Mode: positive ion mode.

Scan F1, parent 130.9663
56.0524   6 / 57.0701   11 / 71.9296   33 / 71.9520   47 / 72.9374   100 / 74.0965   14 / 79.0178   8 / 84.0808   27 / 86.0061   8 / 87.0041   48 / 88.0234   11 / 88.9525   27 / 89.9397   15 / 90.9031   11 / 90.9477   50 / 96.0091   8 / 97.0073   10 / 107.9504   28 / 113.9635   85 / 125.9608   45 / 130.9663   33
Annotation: Reads as iron adduct ion (FeC2H5NO2+). Estimated probability 0.97. It comes off at 3.4 min.

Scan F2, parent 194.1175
58.0656   21 "C3H8N+" / 71.9521   20 / 107.0489   3 "C7H7O+" / 111.9681   4 / 112.9783   4 / 130.9889   8 / 135.0438   62 "C8H7O2+" / 136.0469   2 / 194.1173   100 "C11H16NO2+ precursor"
Annotation: Ion C11H16NO2+, likely [M]+ of C11H16NO2; structure open. Estimated probability 0.81. It comes off at 3.1 min.
Ranked candidates for C11H16NO2 [M]+: (4-carboxyphenyl)methyl-trimethylazanium, C[N+](C)(C)Cc1ccc(C(=O)O)cc1 0.48 | (3-carboxyphenyl)methyl-trimethylazanium, C[N+](C)(C)Cc1cccc(C(=O)O)c1 0.03 | other 0.49

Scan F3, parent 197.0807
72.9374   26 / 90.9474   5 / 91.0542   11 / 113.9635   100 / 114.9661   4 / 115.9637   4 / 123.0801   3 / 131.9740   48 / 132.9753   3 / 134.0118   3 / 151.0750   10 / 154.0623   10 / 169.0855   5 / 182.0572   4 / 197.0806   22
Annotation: Ion C10H13O4+, likely [M+H]+ of C10H12O4; structure open. Some main peaks are unassigned, so the spectrum may be mixed. It comes off at 3.3 min.

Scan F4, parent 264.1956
55.3310   2 / 58.7606   1 / 68.4574   2 / 82.8489   2 / 97.0042   2 / 152.5648   2 / 246.1847   36 "C16H24NO+" / 264.1953   100 "C16H26NO2+ precursor"
Annotation: Ion C16H26NO2+, likely [M+H]+ of C16H25NO2; structure open. This scan alone may not settle the call. Estimated probability 0.78. It comes off at 3.4 min.
Ranked candidates for C16H25NO2 [M+H]+: Fawcettimine, CC1CC2CC(=O)C3CCCN4CCCC23C4(O)C1 0.15 | CC1CC2CC3OC24C(O)CCN2CCCC3C24C1 0.09 | Flabelliformine (Clavatine), CC1CC2CC(=O)C3(O)CCCN4CCCC2C43C1 0.08 | Lycodoline, CC1CC2CC(=O)C3CCCN4CCCC2(O)C34C1 0.07 | other 0.61

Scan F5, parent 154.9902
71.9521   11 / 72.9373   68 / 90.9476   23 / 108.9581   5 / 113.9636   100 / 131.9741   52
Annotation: Likely inorganic or metal-containing ion. Estimated probability 0.80. It comes off at 3.3 min.

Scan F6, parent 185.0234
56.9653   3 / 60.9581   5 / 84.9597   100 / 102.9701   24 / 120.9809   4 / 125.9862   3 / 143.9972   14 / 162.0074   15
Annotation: Reads as calcium adduct ion (CaC5H9N2O3+). Estimated probability 0.93. It comes off at 3.6 min.

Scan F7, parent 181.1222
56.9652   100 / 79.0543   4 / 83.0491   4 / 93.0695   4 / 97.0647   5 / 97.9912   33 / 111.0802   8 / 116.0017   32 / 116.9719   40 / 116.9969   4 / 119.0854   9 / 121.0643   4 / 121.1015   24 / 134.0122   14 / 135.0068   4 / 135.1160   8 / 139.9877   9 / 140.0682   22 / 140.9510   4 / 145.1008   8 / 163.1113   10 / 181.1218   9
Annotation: The ion is C11H17O2+. Another ion of the same compound would help confirm this. Some main peaks are unassigned, so the spectrum may be mixed. It comes off at 3.5 min.

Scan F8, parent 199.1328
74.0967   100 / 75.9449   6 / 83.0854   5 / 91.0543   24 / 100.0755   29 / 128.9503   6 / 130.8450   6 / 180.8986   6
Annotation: Best ion formula, uncertain: C11H19O3+. The call may need more than this one scan. Some main peaks are unassigned, so the spectrum may be mixed. It comes off at 3.5 min.

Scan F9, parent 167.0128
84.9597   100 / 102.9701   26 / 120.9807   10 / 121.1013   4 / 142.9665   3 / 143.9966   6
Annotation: Likely inorganic or metal-containing ion. Estimated probability 0.80. It comes off at 3.2 min.

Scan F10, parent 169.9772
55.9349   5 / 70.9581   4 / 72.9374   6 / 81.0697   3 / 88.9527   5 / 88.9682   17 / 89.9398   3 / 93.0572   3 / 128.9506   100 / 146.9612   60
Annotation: Likely inorganic or metal-containing ion. Estimated probability 0.80. It comes off at 3.6 min.

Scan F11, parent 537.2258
68.9440   4 / 69.0178   4 / 135.0804   81 "C9H11O+" / 173.0959   23 "C12H13O+" / 177.0326   22 / 180.0142   5 "C4H6NO7+" / 187.9662   5 / 209.1171   100 "C12H17O3+"
Annotation: Best ion formula, uncertain: C26H37N2O8S+. Estimated probability 0.84. It comes off at 3.7 min.

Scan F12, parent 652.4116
87.0439   12 "C4H7O2+" / 89.0596   100 "C4H9O2+ from *CCOCCO" / 133.0858   56 "C6H13O3+ from *CCOCCOCCO" / 177.1122   12 "C8H17O4+ from *CCOCCOCCOCCO"
Annotation: Likely HO-PEG14-OH, OCCOCCOCCOCCOCCOCCOCCOCCOCCOCCOCCOCCOCCOCCO (C28H58O15, [M+NH4]+). Estimated probability 0.86. It comes off at 3.1 min.
Ranked candidates for C28H58O15 [M+NH4]+: HO-PEG14-OH, OCCOCCOCCOCCOCCOCCOCCOCCOCCOCCOCCOCCOCCOCCO 0.86 | other 0.14

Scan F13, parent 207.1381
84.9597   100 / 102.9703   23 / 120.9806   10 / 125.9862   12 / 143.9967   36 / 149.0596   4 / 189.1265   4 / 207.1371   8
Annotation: Best ion formula, uncertain: C13H19O2+. Another ion of the same compound would help confirm this. Some main peaks are unassigned, so the spectrum may be mixed. It comes off at 3.6 min.

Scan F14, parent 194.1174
58.0655   22 "C3H8N+" / 71.9521   25 / 107.0489   4 "C7H7O+" / 111.9682   5 / 112.9783   7 / 129.9788   4 / 130.9888   10 / 135.0439   64 "C8H7O2+" / 136.0470   3 / 194.1173   100 "C11H16NO2+ precursor"
Annotation: Ion C11H16NO2+, likely [M]+ of C11H16NO2; structure open. Estimated probability 0.81. It comes off at 3.6 min.
Ranked candidates for C11H16NO2 [M]+: (4-carboxyphenyl)methyl-trimethylazanium, C[N+](C)(C)Cc1ccc(C(=O)O)cc1 0.48 | (3-carboxyphenyl)methyl-trimethylazanium, C[N+](C)(C)Cc1cccc(C(=O)O)c1 0.03 | other 0.49

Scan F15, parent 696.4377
87.0439   18 "C4H7O2+" / 89.0596   100 "C4H9O2+ from *CCOCCO" / 131.0704   4 / 133.0859   50 "C6H13O3+ from *CCOCCOCCO" / 177.1120   11 "C8H17O4+ from *CCOCCOCCOCCO"
Annotation: Likely HO-PEG15-OH, OCCOCCOCCOCCOCCOCCOCCOCCOCCOCCOCCOCCOCCOCCOCCO (C30H62O16, [M+NH4]+). Estimated probability 0.89. It comes off at 3.2 min.
Ranked candidates for C30H62O16 [M+NH4]+: HO-PEG15-OH, OCCOCCOCCOCCOCCOCCOCCOCCOCCOCCOCCOCCOCCOCCOCCO 0.89 | other 0.11

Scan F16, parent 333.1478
86.0059   27 "C3H4NS+" / 93.0701   11 "C7H9+" / 97.0103   14 "C5H5S+" / 109.1010   10 "C8H13+" / 116.0163   10 "C4H6NOS+" / 119.0853   9 "C9H11+" / 137.0962   42 "C9H13O+" / 154.1222   35 "C9H16NO+" / 169.0679   28 "C9H13OS+" / 172.1331   14 "C9H18NO2+" / 184.1328   12 "C10H18NO2+" / 195.0836   30 "C11H15OS+" / 212.1102   99 "C11H18NOS+" / 225.8979   8 / 230.1198   42 "C11H20NO2S+" / 230.1393   37 "C11H20NO4+" / 240.1052   15 "C12H18NO2S+" / 241.7976   7 / 298.1102   33 "C14H20NO4S+" / 301.9879   7 / 320.9620   7 / 333.1468   100 "C14H25N2O5S+ precursor"
Annotation: Ion C14H25N2O5S+, likely [M+H]+ of C14H24N2O5S; structure open. Estimated probability 0.87. It comes off at 3.1 min.
Ranked candidates for C14H24N2O5S [M+H]+: O=C(O)CCCCCCCC1NC(C(=O)NCC(=O)O)CS1 (in silico) 0.17 | other 0.83

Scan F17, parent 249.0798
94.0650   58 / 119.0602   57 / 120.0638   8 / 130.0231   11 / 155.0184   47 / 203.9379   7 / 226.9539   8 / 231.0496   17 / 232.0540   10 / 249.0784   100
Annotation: Neutral losses: NH3 to 232.0540. Small ions: 119.0602 C7H7N2+, 94.0650 C6H8N+. No formula scored well. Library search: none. It comes off at 3.2 min.

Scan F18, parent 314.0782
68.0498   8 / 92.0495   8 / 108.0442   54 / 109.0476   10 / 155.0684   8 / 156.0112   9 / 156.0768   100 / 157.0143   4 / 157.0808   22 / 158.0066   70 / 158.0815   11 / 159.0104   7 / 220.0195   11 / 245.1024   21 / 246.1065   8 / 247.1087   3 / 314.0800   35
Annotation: Small ions: 156.0768 C6H10N3O2+, 108.0442 C6H6NO+, 92.0495 C6H6N+, 68.0498 C4H6N+. No formula scored well. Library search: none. It comes off at 3.7 min.

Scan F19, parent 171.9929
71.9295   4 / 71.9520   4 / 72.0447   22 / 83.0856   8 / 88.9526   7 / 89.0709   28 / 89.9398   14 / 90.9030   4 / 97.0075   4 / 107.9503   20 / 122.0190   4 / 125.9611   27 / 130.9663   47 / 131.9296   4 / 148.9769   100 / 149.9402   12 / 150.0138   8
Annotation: Likely inorganic or metal-containing ion. Estimated probability 0.80. It comes off at 3.2 min.

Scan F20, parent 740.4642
63.0032   5 / 87.0442   10 "C4H7O2+" / 89.0597   100 "C4H9O2+ from *CCOCCO" / 133.0855   68 "C6H13O3+ from *CCOCCOCCO" / 177.1115   10 "C8H17O4+ from *CCOCCOCCOCCO" / 241.2594   7 / 249.8420   7
Annotation: Likely HO-PEG16-OH, OCCOCCOCCOCCOCCOCCOCCOCCOCCOCCOCCOCCOCCOCCOCCOCCO (C32H66O17, [M+NH4]+). Likely class: Organooxygen compounds. Estimated probability 0.83. It comes off at 3.2 min.
Ranked candidates for C32H66O17 [M+NH4]+: HO-PEG16-OH, OCCOCCOCCOCCOCCOCCOCCOCCOCCOCCOCCOCCOCCOCCOCCOCCO 0.83 | other 0.17

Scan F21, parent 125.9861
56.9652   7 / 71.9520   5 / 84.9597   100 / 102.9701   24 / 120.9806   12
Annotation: Reads as calcium adduct ion (CaC3H4NO2+). Estimated probability 0.65. It comes off at 3.2 min.

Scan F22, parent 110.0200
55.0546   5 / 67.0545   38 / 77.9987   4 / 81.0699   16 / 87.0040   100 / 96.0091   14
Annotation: Reads as magnesium adduct ion (MgC2H4N3O+). This scan alone may not settle the call. Estimated probability 0.90. It comes off at 3.5 min.

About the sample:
Species: Homo sapiens
Mass spectrometer: Q Exactive
Preparation in this study: Plasma extracted with methanol-water (4:1) with sulfa-drug internal standards; reverse-phase C18 LC-MS/MS on Q Exactive, positive electrospray.
Method: C18 positive mode Q Exactive
Extract: methanol-water (4:1)
Sampling clock time: 5:20
Material: blood plasma
Clinical group: sleep deprivation
Time: Visit1
Title: ONR Primary - Human-Plasma
Repository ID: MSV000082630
